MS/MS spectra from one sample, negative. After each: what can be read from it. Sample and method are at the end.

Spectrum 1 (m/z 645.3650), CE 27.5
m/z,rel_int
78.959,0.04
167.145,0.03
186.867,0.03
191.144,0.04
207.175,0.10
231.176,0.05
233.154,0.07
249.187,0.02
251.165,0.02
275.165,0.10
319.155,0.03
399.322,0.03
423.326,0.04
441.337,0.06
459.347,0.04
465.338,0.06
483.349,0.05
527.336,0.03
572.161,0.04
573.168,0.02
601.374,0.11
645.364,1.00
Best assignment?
Best ion formula, uncertain: C36H53O10-.

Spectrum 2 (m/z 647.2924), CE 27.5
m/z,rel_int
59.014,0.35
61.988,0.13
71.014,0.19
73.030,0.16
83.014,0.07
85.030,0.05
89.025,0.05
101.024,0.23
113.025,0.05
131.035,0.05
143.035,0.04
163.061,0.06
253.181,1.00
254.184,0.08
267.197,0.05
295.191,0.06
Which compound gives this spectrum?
Best ion formula, uncertain: C30H47O15-.
Fragment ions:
  59.014 C2H3O2-
  71.014 C3H3O2-
  73.030 C3H5O2-
  83.014 C4H3O2-
  85.030 C4H5O2-
  89.025 C3H5O3-
  101.024 C4H5O3-
  113.025 C5H5O3-
  131.035 C5H7O4-
  143.035 C6H7O4-
  163.061 C6H11O5-
  253.181 C15H25O3-
  267.197 C16H27O3-
  295.191 C17H27O4-

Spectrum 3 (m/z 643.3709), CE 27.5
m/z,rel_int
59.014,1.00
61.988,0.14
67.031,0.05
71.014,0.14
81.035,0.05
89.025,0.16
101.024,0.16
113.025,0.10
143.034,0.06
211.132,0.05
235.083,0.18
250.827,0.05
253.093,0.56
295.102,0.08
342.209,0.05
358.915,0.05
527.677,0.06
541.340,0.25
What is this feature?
Best ion formula, uncertain: C33H55O12-.
Fragment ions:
  59.014 C2H3O2-
  71.014 C3H3O2-
  81.035 C5H5O-
  89.025 C3H5O3-
  101.024 C4H5O3-
  113.025 C5H5O3-
  143.034 C6H7O4-
  235.083 C9H15O7-
  253.093 C9H17O8-
  541.340 C29H49O9-

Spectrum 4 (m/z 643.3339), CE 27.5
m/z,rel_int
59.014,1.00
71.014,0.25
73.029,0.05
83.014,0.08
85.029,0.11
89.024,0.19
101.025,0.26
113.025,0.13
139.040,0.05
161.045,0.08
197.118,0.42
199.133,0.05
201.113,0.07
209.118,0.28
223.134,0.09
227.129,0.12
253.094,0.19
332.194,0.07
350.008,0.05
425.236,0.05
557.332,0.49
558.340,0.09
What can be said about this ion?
Best ion formula, uncertain: C32H51O13-.
Fragment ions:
  59.014 C2H3O2-
  71.014 C3H3O2-
  73.029 C3H5O2-
  83.014 C4H3O2-
  85.029 C4H5O2-
  89.024 C3H5O3-
  101.025 C4H5O3-
  113.025 C5H5O3-
  139.040 C7H7O3-
  161.045 C6H9O5-
  197.118 C11H17O3-
  201.113 C10H17O4-
  253.094 C9H17O8-

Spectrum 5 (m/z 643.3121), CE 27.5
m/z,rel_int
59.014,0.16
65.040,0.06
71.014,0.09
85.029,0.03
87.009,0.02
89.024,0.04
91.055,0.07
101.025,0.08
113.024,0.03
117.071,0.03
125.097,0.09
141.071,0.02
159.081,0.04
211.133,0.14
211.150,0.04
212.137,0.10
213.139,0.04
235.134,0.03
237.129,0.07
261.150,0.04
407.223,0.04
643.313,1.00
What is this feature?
By mass alone: 141.071 C11H9-, 125.097 C8H13O-, 117.071 C9H9-, 113.024 C5H5O3-, 101.025 C4H5O3-, 91.055 C7H7-, 89.024 C3H5O3-, 87.009 C3H3O3-, 85.029 C4H5O2-, 71.014 C3H3O2-, 65.040 C5H5-, 59.014 C2H3O2-. Often a marker: 113.024 (hexuronic acid or hexose fragment), 89.024 (lactate); isomers are possible.

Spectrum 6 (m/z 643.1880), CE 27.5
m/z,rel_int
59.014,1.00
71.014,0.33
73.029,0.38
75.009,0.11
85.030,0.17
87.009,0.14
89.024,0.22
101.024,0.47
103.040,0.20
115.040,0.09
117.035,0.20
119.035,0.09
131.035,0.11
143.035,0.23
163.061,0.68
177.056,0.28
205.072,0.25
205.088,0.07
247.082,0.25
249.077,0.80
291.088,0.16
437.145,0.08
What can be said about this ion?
Best ion formula, uncertain: C28H35O17-.
Fragment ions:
  59.014 C2H3O2-
  71.014 C3H3O2-
  73.029 C3H5O2-
  75.009 C2H3O3-
  85.030 C4H5O2-
  87.009 C3H3O3-
  89.024 C3H5O3-
  101.024 C4H5O3-
  103.040 C4H7O3-
  115.040 C5H7O3-
  117.035 C8H5O-
  119.035 C4H7O4-
  131.035 C5H7O4-
  143.035 C6H7O4-
  163.061 C6H11O5-
  177.056 C10H9O3-
  205.072 C8H13O6-
  205.088 C12H13O3-
  247.082 C10H15O7-
  249.077 C13H13O5-
  291.088 C15H15O6-

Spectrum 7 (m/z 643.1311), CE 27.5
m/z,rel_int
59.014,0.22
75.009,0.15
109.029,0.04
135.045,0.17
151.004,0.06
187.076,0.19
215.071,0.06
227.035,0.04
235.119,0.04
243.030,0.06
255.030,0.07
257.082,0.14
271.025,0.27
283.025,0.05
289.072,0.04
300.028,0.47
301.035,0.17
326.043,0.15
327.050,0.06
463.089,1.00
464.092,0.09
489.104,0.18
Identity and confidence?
Likely formula C30H28O16 ([M-H]-, ion C30H27O16-). Class: Flavonoids.
Fragment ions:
  59.014 C2H3O2-
  75.009 C2H3O3-
  109.029 C6H5O2-
  135.045 C8H7O2-
  187.076 C12H11O2-
  227.035 C13H7O4-
  243.030 C13H7O5-
  257.082 C15H13O4-
  300.028 C15H8O7-•
  463.089 C21H19O12-

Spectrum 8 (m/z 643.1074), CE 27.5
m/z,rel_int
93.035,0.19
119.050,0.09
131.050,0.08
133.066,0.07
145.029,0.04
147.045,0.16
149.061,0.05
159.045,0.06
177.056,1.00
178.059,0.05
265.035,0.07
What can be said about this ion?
By mass alone: 133.066 C9H9O-, 131.050 C9H7O-, 119.050 C8H7O-, 93.035 C6H5O-. Often a marker: 93.035 (phenolate); isomers are possible.

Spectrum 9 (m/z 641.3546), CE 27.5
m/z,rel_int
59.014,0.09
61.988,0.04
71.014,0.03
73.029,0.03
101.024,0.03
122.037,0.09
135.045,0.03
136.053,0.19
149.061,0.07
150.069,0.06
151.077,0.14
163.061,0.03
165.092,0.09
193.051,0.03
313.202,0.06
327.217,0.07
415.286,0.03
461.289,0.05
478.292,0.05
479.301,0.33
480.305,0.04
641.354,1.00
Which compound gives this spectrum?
By mass alone: 101.024 C4H5O3-, 73.029 C3H5O2-, 71.014 C3H3O2-, 59.014 C2H3O2-.

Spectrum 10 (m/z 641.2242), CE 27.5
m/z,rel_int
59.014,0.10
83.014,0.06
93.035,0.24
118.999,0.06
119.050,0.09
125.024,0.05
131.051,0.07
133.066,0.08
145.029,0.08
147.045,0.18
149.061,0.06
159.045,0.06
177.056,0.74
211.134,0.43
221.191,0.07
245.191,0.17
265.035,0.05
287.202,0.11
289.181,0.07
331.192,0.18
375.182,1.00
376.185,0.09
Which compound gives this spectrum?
Best ion formula, uncertain: C33H37O13-.
Fragment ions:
  59.014 C2H3O2-
  83.014 C4H3O2-
  93.035 C6H5O-
  118.999 C3H3O5-
  119.050 C8H7O-
  125.024 C6H5O3-
  131.051 C9H7O-
  133.066 C9H9O-
  145.029 C9H5O2-
  147.045 C9H7O2-
  149.061 C9H9O2-
  159.045 C10H7O2-
  177.056 C10H9O3-
  211.134 C12H19O3-
  221.191 C15H25O-
  245.191 C17H25O-
  287.202 C19H27O2-
  331.192 C20H27O4-
  375.182 C21H27O6-

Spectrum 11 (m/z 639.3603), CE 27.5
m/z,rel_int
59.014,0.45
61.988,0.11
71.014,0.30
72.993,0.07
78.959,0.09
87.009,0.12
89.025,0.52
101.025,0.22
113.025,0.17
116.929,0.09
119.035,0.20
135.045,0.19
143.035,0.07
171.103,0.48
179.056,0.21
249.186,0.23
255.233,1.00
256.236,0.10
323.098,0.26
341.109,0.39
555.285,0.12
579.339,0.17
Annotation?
Best ion formula, uncertain: C30H55O14-.
Fragment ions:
  59.014 C2H3O2-
  71.014 C3H3O2-
  72.993 C2HO3-
  87.009 C3H3O3-
  89.025 C3H5O3-
  101.025 C4H5O3-
  113.025 C5H5O3-
  119.035 C4H7O4-
  135.045 C8H7O2-
  143.035 C6H7O4-
  171.103 C9H15O3-
  179.056 C6H11O6-
  249.186 C16H25O2-
  255.233 C16H31O2-
  579.339 C28H51O12-

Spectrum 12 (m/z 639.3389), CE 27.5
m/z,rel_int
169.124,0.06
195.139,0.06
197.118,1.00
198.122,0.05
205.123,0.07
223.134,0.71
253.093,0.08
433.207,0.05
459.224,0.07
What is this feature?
Best ion formula, uncertain: C33H51O12-.
Fragment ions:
  169.124 C10H17O2-
  195.139 C12H19O2-
  197.118 C11H17O3-
  205.123 C13H17O2-
  223.134 C13H19O3-
  253.093 C9H17O8-
  459.224 C22H35O10-

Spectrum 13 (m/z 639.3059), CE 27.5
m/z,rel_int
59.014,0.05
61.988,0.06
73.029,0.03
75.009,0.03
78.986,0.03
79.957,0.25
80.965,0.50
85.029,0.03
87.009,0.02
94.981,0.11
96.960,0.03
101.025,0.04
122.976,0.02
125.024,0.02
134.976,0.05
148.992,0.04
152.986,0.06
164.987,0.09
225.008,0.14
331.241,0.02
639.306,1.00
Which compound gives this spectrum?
By mass alone: 101.025 C4H5O3-, 85.029 C4H5O2-, 75.009 C2H3O3-, 73.029 C3H5O2-, 59.014 C2H3O2-.

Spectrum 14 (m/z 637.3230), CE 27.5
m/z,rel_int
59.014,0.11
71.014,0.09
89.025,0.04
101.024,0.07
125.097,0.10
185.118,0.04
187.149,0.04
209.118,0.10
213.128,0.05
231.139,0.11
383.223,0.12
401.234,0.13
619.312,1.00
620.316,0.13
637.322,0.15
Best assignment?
Best ion formula, uncertain: C33H49O12-.

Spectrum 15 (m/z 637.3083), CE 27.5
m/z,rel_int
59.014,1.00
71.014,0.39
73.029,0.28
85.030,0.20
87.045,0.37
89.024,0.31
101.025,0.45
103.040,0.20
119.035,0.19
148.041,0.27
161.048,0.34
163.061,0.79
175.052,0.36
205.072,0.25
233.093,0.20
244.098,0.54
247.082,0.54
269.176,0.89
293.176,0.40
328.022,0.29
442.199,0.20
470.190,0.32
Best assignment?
Best ion formula, uncertain: C29H49O15-.
Fragment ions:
  59.014 C2H3O2-
  71.014 C3H3O2-
  73.029 C3H5O2-
  85.030 C4H5O2-
  87.045 C4H7O2-
  89.024 C3H5O3-
  101.025 C4H5O3-
  103.040 C4H7O3-
  119.035 C4H7O4-
  163.061 C6H11O5-
  205.072 C8H13O6-
  269.176 C15H25O4-
  293.176 C17H25O4-

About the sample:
Study organism: Nephrolepis auriculata
MS platform: Q Exactive
Title: Reference metabolome of Nephrolepis auriculata, several tissues, redundant spectra removed
